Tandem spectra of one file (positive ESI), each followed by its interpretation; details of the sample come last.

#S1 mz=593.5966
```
85.1014; 2
89.0598; 2
309.3258; 34 = C20H41N2+
310.3093; 100 = C20H40NO+
311.3129; 20
327.3370; 19 = C20H43N2O+
328.3388; 2
593.5977; 5 = C38H77N2O2+ (precursor)
```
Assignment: Likely CCCCCCCCCCCCCCCCCC(=O)NCCNC(=O)CCCCCCCCCCCCCCCCC or a close isomer (C38H76N2O2, [M+H]+). Likely class: Fatty Acyls. (p = 0.75). It comes off at 341 s.
Possible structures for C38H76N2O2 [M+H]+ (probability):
- CCCCCCCCCCCCCCCCCC(=O)NCCNC(=O)CCCCCCCCCCCCCCCCC, p=75%
- none of these, p=25%

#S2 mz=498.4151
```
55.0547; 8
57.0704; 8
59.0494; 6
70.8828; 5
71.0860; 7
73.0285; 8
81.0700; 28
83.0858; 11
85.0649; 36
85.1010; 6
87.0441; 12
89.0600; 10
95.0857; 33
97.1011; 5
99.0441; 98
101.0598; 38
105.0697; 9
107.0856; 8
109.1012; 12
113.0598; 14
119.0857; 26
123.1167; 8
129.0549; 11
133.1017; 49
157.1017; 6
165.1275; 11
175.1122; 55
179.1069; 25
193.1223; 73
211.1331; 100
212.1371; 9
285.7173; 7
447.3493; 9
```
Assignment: Formula candidates: C29H56NO5+ (97% of fragment height). Assuming C29H56NO5+: assigned ions: 211.1331 C12H19O3+, 193.1223 C12H17O2+, 179.1069 C11H15O2+, 175.1122 C12H15O+, 165.1275 C11H17O+, 157.1017 C12H13+, 133.1017 C10H13+, 129.0549 C6H9O3+, 123.1167 C9H15+, 119.0857 C9H11+, 113.0598 C6H9O2+, 109.1012 C8H13+, 107.0856 C8H11+, 105.0697 C8H9+, 101.0598 C5H9O2+, 99.0441 C5H7O2+, 97.1011 C7H13+, 95.0857 C7H11+, 87.0441 C4H7O2+, 85.1010 C6H13+, 85.0649 C5H9O+, 83.0858 C6H11+, 81.0700 C6H9+, 73.0285 C3H5O2+, 71.0860 C5H11+, 59.0494 C3H7O+, 57.0704 C4H9+, 55.0547 C4H7+. It comes off at 342 s.

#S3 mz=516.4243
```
57.0703; 4
67.0541; 4
81.0700; 16 = C6H9+
85.0649; 9 = C5H9O+
85.1014; 7 = C6H13+
95.0493; 8 = C6H7O+
95.0857; 7 = C7H11+
105.0694; 5 = C8H9+
107.0854; 7 = C8H11+
110.1123; 4
113.0598; 9 = C6H9O2+
119.0858; 4 = C9H11+
133.1011; 7 = C10H13+
147.1162; 17 = C11H15+
147.1484; 5
149.0959; 9 = C10H13O+
175.1114; 21 = C12H15O+
176.8485; 4
193.1223; 100 = C12H17O2+
194.1268; 6
261.1454; 8
294.6931; 5
503.9784; 4
```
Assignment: Likely formula C29H54O6 ([M+NH4]+, ion C29H58NO6+). A better scan would help confirm this. (p = 0.74). It comes off at 344 s.

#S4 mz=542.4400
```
57.0704; 14 = C4H9+
71.0859; 9 = C5H11+
81.0700; 42 = C6H9+
83.0859; 9 = C6H11+
89.0598; 9
97.0647; 8 = C6H9O+
101.0600; 8 = C5H9O2+
107.0854; 8 = C8H11+
109.1012; 16 = C8H13+
111.0803; 8 = C7H11O+
111.8893; 6
123.1164; 6 = C9H15+
129.0546; 9 = C6H9O3+
149.0957; 10 = C10H13O+
163.1116; 8 = C11H15O+
167.1065; 36 = C10H15O2+
191.1068; 26 = C12H15O2+
209.1172; 100 = C12H17O3+
507.4010; 29
508.4056; 13
```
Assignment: Likely formula C31H56O6 ([M+NH4]+, ion C31H60NO6+). (p = 0.81). It comes off at 346 s.

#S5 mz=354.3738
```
57.0704; 2 = C4H9+
71.0858; 3 = C5H11+
95.0856; 3 = C7H11+
125.1505; 2
195.9350; 2
284.2948; 11 = C18H38NO+ (C5H10 lost)
289.9838; 2
307.1442; 2
354.3737; 100 = C23H48NO+ (precursor)
```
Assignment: Likely formula C23H47NO ([M+H]+, ion C23H48NO+). (p = 0.87). It comes off at 348 s.
Possible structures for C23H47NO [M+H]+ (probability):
- N-pentan-3-yloctadecanamide, CCCCCCCCCCCCCCCCCC(=O)NC(CC)CC, p=14%
- amylamine-C18:0, CCCCCCCCCCCCCCCCCC(=O)NCCCCC, p=6%
- N-(3-methylbutan-2-yl)octadecanamide, CCCCCCCCCCCCCCCCCC(=O)NC(C)C(C)C, p=5%
- N-(3-methylbutyl)octadecanamide, CCCCCCCCCCCCCCCCCC(=O)NCCC(C)C, p=4%
- none of these, p=71%

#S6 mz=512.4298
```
55.0548; 14 = C4H7+
57.0705; 4 = C4H9+
67.0546; 6 = C5H7+
69.0703; 2
71.0495; 4 = C4H7O+
79.0545; 5 = C6H7+
81.0702; 11 = C6H9+
83.0495; 7 = C5H7O+
83.0857; 12 = C6H11+
85.0650; 35 = C5H9O+
93.0699; 2
95.0856; 11 = C7H11+
97.0649; 3
99.0441; 100 = C5H7O2+
100.0477; 4
101.0598; 43 = C5H9O2+
105.0698; 12 = C8H9+
109.1013; 5 = C8H13+
113.0598; 34 = C6H9O2+
119.0856; 11 = C9H11+
121.1013; 4
125.0593; 8 = C7H9O2+
129.0547; 18 = C6H9O3+
133.1013; 51 = C10H13+
134.1049; 2
147.1169; 20 = C11H15+
151.1120; 10 = C10H15O+
157.1017; 11 = C12H13+
165.1274; 11 = C11H17O+
175.1118; 48 = C12H15O+
176.1154; 6
193.1226; 75 = C12H17O2+
194.1259; 9
211.1332; 77 = C12H19O3+
212.1364; 10
447.3458; 5
```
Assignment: Likely formula C30H54O5 ([M+NH4]+, ion C30H58NO5+). (p = 0.77). It comes off at 349 s.

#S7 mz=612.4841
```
57.0704; 24 = C4H9+
81.0700; 34 = C6H9+
89.0598; 13
95.0492; 14 = C6H7O+
95.0857; 27 = C7H11+
99.0442; 43 = C5H7O2+
107.0855; 27 = C8H11+
109.0650; 35 = C7H9O+
109.1015; 15 = C8H13+
111.0807; 24 = C7H11O+
119.0860; 11 = C9H11+
121.1014; 26
133.0863; 11
135.1166; 14 = C10H15+
137.0965; 12 = C9H13O+
139.0763; 10 = C8H11O2+
139.1116; 10 = C9H15O+
145.1017; 23 = C11H13+
149.0964; 66 = C10H13O+
151.0762; 10 = C9H11O2+
151.1120; 11 = C10H15O+
163.1122; 43 = C11H15O+
165.0910; 30 = C10H13O2+
167.1071; 65 = C10H15O2+
183.1017; 56 = C10H15O3+
184.1051; 9
193.0847; 9
195.1015; 46 = C11H15O3+
209.1174; 11 = C12H17O3+
211.0965; 12 = C11H15O4+
221.1543; 13 = C14H21O2+
229.1075; 38 = C11H17O5+
275.1657; 40 = C17H23O3+
293.1747; 100 = C17H25O4+
294.1771; 14
577.4473; 22 = C35H61O6+ (H2O + NH3 lost)
```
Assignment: Ion formula probably C35H66NO7+. (p = 0.58). It comes off at 350 s.

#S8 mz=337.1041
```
57.0704; 3 = C4H9+
71.0859; 2 = C5H11+
73.0288; 4 = C3H5O2+
75.0846; 2
89.0597; 3
93.0445; 2
95.0862; 3 = C7H11+
121.1015; 3
127.0747; 3 = C7H11O2+
240.9359; 2
337.1047; 100 = C18H18NaO5+ (precursor)
```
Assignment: Ion formula probably C18H18NaO5+. A better scan would help confirm this. (p = 0.75). It comes off at 353 s.

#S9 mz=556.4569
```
55.0185; 2
57.0703; 4
81.0701; 38 = C6H9+
83.0489; 2
83.0858; 4
85.1013; 2
89.0596; 3
95.0853; 3
99.0438; 4
101.0237; 3
101.0600; 11 = C5H9O2+
107.0855; 5 = C8H11+
109.1012; 15 = C8H13+
121.0649; 3
121.1012; 11
125.0596; 10 = C7H9O2+
129.0548; 4
131.0849; 4 = C10H11+
135.1156; 2
145.1017; 4 = C11H13+
149.0963; 23 = C10H13O+
163.1121; 16 = C11H15O+
167.1063; 21 = C10H15O2+
179.1069; 3
181.1226; 3
191.1068; 24 = C12H15O2+
209.0973; 3
209.1174; 100 = C12H17O3+
210.1203; 14
215.8710; 3
227.1271; 5 = C12H19O4+
390.8059; 2
459.2423; 3
521.4194; 49 = C32H57O5+ (H2O + NH3 lost)
522.4271; 18 = C32H58O5+•
```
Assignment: Likely formula C32H58O6 ([M+NH4]+, ion C32H62NO6+). (p = 0.81). It comes off at 354 s.

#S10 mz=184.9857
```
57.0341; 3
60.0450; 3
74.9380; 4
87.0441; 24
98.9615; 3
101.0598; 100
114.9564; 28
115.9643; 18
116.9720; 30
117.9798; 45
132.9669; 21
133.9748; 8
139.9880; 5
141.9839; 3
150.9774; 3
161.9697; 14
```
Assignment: Likely inorganic or metal-containing ion. (p = 0.80). It comes off at 355 s.

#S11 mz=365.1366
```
57.0704; 25 = C4H9+
71.0860; 13 = C5H11+
73.0287; 26 = C3H5O2+
81.0699; 8 = C6H9+
82.9219; 5
85.1016; 6 = C6H13+
89.0597; 13
127.0944; 7
137.9109; 6
151.0971; 11 = C6H15O4+
365.1366; 100 = C20H22NaO5+ (precursor)
```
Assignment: Tentatively Di(propylene glycol) dibenzoate, CC(COCC(C)OC(=O)c1ccccc1)OC(=O)c1ccccc1 or a related isomer (C20H22O5, [M+Na]+). This ion alone may not settle the call. (p = 0.59). It comes off at 358 s.

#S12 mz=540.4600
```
55.0547; 13 = C4H7+
57.0704; 4
59.0495; 3
67.0546; 3
71.0494; 4 = C4H7O+
79.0543; 7 = C6H7+
81.0700; 11 = C6H9+
83.0492; 4 = C5H7O+
83.0857; 12 = C6H11+
85.0649; 31 = C5H9O+
89.0597; 3
93.0698; 4
95.0857; 9 = C7H11+
99.0441; 100 = C5H7O2+
100.0478; 3
101.0598; 45 = C5H9O2+
105.0701; 14 = C8H9+
107.0850; 3
109.1011; 3
113.0597; 38 = C6H9O2+
119.0857; 3
123.1165; 3
125.0595; 4
129.0551; 15 = C6H9O3+
133.1013; 46 = C10H13+
147.1170; 15 = C11H15+
151.1115; 11 = C10H15O+
157.1012; 12 = C12H13+
165.1274; 9 = C11H17O+
175.1118; 59 = C12H15O+
176.1153; 4
193.1225; 70 = C12H17O2+
194.1255; 11
211.1330; 81 = C12H19O3+
212.1371; 13
447.3460; 7
```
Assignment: Ion formula probably C32H62NO5+. (p = 0.58). It comes off at 362 s.

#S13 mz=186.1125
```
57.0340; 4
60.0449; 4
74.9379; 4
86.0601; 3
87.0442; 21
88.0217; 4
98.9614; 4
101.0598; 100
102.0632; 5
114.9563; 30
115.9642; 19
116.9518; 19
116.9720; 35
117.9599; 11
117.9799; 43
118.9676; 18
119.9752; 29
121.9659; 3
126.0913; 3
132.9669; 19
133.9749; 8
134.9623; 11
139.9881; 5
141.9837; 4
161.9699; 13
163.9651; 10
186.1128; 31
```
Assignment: Ion formula probably C9H16NO3+. Some main peaks are unassigned, so the spectrum may be mixed. It comes off at 363 s.

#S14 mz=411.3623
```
55.9485; 2
57.0705; 5 = C4H9+
69.0703; 5 = C5H9+
77.9012; 3
81.0699; 21 = C6H9+
93.0699; 4 = C7H9+
95.0855; 4 = C7H11+
97.1009; 3 = C7H13+
107.0489; 3 = C7H7O+
107.0859; 4 = C8H11+
109.1019; 2 = C8H13+
116.0529; 4
147.1162; 3 = C11H15+
163.1481; 3 = C12H19+
171.8836; 3
172.1155; 6
226.9342; 3
411.3629; 100 = C29H47O+ (precursor)
```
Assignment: Ion formula probably C29H47O+. (p = 0.81). It comes off at 364 s.
Possible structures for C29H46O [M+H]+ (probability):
- CCC(C=CC(C)C1CCC2C3CC(=O)C4=CCCCC4(C)C3CCC12C)C(C)C, p=19%
- Stigmasta-3,5-dien-7-one, CCC(CCC(C)C1CCC2C3C(=O)C=C4C=CCCC4(C)C3CCC12C)C(C)C, p=17%
- CCC(C=CC(C)C1CCC2C3CC(=O)C45CC4CCC5(C)C3CCC12C)C(C)C, p=15%
- none of these, p=49%

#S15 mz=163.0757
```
73.0288; 3
98.0592; 3
105.0335; 100 = C7H5O+ (C3H6O lost)
106.0370; 5
116.0706; 11
121.0165; 3
123.0121; 17
134.0304; 3
137.0698; 3
150.1710; 2
163.0755; 32 = C10H11O2+ (precursor)
```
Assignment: Likely formula C10H10O2 ([M+H]+, ion C10H11O2+). A better scan would help confirm this. (p = 0.86). It comes off at 365 s.
Possible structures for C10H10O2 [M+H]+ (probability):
- Benzoylacetone, CC(=O)CC(=O)c1ccccc1, p=28%
- 1-(7-methoxycyclohepta-1,3,4,6-tetraen-1-yl)ethanone, COC1=CC=C=CC=C1C(C)=O, p=11%
- Allyl benzoate, C=CCOC(=O)c1ccccc1, p=10%
- none of these, p=51%

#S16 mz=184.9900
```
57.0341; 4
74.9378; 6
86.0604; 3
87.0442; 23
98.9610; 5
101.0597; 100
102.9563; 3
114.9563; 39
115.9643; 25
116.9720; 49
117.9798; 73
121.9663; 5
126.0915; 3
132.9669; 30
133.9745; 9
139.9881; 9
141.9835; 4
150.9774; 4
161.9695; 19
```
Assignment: Likely inorganic or metal-containing ion. (p = 0.80). It comes off at 366 s.

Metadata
Sample origin: Homo sapiens
Instrument: Q Exactive
Material: arm skin swab
Method: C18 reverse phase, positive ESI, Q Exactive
Extract: ethanol-water (9:1)
Accession: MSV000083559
